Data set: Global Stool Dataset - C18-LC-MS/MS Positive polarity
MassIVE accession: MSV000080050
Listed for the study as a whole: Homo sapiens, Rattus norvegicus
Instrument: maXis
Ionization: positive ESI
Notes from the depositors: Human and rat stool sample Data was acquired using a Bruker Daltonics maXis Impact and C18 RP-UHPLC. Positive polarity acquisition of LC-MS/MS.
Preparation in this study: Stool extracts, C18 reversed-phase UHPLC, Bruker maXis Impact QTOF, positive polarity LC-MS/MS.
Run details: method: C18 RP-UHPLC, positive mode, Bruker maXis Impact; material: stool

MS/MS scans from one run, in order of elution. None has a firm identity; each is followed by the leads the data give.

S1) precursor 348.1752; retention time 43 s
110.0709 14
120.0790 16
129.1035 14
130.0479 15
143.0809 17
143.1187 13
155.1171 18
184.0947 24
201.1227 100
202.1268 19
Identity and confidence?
Ion formula probably C14H26N3O7+. A better scan would help confirm this.
Peak formulas, by exact mass: 110.0709 C5H8N3+; 143.0809 C6H11N2O2+; 155.1171 C8H15N2O+ (loss of C6H11NO6); 201.1227 C9H17N2O3+ (loss of C5H9NO4)

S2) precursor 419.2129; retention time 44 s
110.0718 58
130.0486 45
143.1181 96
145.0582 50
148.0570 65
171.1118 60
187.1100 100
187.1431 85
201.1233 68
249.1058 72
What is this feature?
Small ions: 143.1181 C7H15N2O+.

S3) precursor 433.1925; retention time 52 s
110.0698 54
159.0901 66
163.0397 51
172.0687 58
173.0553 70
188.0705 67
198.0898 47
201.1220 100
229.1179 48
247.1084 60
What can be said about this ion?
No annotation.

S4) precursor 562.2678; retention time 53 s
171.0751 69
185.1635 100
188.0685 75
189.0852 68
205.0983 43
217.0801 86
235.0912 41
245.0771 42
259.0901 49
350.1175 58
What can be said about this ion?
Not annotated.

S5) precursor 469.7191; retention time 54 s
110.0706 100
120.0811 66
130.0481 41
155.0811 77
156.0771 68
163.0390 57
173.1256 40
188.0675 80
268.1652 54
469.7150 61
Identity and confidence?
Small ions: 120.0811 C8H10N+. Often a marker: 120.0811 (phenylalanine immonium); isomers are possible.

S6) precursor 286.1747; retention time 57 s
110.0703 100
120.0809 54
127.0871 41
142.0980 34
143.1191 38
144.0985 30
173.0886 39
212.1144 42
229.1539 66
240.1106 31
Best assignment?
Small ions: 127.0871 C6H11N2O+, 120.0809 C8H10N+. Often a marker: 120.0809 (phenylalanine immonium); isomers are possible. Formula candidates: C13H24N3O4+ (64% of fragment height).

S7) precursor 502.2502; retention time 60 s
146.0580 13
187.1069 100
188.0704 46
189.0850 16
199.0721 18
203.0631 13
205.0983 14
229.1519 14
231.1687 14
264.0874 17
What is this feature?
Unassigned.

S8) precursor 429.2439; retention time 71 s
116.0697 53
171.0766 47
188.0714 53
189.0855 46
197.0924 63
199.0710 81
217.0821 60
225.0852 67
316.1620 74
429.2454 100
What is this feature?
Small ions: 116.0697 C5H10NO2+.

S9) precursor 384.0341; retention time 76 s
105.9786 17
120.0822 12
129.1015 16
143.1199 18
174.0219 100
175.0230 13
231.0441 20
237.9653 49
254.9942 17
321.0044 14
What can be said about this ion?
Unassigned.

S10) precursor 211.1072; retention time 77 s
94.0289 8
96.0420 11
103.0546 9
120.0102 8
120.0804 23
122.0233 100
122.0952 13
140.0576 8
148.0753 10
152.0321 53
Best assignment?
C10H15N2O3+; most likely C10H14N2O3 as [M+H]+. No structure assigned.
Peak formulas, by exact mass: 94.0289 C5H4NO+ (loss of C5H11NO2); 103.0546 C8H7+ (loss of C2H8N2O3); 120.0804 C8H10N+ (loss of C2H5NO3); 122.0233 C6H4NO2+ (loss of C4H11NO); 122.0952 C8H12N+ (loss of C2H3NO3); 148.0753 C9H10NO+ (loss of CH5NO2)

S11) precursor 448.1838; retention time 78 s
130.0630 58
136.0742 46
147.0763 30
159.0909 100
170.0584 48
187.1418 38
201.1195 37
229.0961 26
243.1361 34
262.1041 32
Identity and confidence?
Small ions: 159.0909 C10H11N2+. Often a marker: 159.0909 (tryptophan immonium); isomers are possible.

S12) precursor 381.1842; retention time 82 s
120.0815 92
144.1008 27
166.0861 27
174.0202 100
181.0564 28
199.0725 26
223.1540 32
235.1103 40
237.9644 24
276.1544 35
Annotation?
Small ions: 120.0815 C8H10N+. Often a marker: 120.0815 (phenylalanine immonium); isomers are possible.

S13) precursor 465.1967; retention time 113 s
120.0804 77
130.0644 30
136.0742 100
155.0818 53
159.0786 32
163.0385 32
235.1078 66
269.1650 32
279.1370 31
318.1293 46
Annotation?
Small ions: 130.0644 C9H8N+, 120.0804 C8H10N+. Often a marker: 130.0644 (indole methylene), 120.0804 (phenylalanine immonium); isomers are possible.

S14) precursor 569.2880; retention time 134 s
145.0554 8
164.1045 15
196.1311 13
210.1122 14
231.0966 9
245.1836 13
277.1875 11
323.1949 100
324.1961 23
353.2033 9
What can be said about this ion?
Losses from the precursor: C12H20O10 to 245.1836.

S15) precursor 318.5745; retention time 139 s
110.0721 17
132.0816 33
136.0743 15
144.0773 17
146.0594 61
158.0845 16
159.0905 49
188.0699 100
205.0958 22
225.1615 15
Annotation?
Not annotated.

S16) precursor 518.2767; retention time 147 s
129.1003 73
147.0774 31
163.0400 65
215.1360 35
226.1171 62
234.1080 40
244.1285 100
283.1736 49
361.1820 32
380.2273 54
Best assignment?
Unassigned.

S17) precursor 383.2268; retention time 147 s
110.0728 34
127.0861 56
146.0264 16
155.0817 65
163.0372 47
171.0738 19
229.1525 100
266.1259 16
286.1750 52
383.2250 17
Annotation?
Ion formula probably C18H31N4O5+.
Peak formulas, by exact mass: 127.0861 C6H11N2O+; 155.0817 C7H11N2O2+; 229.1525 C11H21N2O3+ (loss of C7H10N2O2); 286.1750 C13H24N3O4+ (loss of C5H7NO); 383.2250 precursor

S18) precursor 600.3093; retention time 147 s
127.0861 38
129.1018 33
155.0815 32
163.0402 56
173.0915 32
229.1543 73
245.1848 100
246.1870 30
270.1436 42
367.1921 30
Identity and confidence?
Unknown.

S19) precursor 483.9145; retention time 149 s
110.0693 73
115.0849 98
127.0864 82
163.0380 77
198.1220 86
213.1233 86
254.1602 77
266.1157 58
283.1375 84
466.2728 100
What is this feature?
Unknown.

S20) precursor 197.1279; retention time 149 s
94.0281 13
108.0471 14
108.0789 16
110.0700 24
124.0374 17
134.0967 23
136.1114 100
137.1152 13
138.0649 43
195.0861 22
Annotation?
Ion formula probably C10H17N2O2+.
Peak formulas, by exact mass: 94.0281 C5H4NO+ (loss of C5H13NO); 134.0967 C9H12N+ (loss of CH5NO2); 136.1114 C9H14N+ (loss of CH3NO2)

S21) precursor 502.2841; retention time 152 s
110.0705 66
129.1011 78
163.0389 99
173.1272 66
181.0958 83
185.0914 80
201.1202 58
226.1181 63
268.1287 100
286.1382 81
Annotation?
No confident match or formula.

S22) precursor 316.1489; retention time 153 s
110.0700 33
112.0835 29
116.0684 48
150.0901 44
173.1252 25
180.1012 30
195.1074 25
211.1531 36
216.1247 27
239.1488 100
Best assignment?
Unknown.

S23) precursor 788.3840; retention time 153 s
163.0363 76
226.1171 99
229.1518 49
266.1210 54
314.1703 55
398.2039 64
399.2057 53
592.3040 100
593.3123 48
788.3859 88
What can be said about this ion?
Not annotated.

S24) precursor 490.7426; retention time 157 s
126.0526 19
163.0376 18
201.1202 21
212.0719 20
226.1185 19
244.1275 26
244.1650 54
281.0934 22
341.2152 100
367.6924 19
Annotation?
Unassigned.

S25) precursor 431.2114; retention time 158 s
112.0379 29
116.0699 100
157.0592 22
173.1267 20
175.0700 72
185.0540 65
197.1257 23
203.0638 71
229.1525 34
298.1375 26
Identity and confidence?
Small ions: 116.0699 C5H10NO2+.

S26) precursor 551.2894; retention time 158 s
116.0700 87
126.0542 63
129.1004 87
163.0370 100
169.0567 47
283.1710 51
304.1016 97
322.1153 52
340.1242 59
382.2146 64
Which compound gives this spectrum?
Small ions: 116.0700 C5H10NO2+.

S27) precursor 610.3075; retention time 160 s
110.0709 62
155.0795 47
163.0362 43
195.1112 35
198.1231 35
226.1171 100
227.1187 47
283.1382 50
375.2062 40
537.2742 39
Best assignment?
Unassigned.

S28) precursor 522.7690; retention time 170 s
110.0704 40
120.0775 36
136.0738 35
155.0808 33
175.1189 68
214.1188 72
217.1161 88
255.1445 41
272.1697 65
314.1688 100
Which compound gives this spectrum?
No confident match or formula.

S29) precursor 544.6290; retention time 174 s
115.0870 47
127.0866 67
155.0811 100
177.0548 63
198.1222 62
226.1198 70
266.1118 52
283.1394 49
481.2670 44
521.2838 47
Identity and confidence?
Small ions: 115.0870 C5H11N2O+.

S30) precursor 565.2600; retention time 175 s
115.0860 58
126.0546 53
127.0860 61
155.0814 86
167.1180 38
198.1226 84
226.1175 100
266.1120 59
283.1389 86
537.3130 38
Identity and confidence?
Small ions: 167.1180 C9H15N2O+, 115.0860 C5H11N2O+.
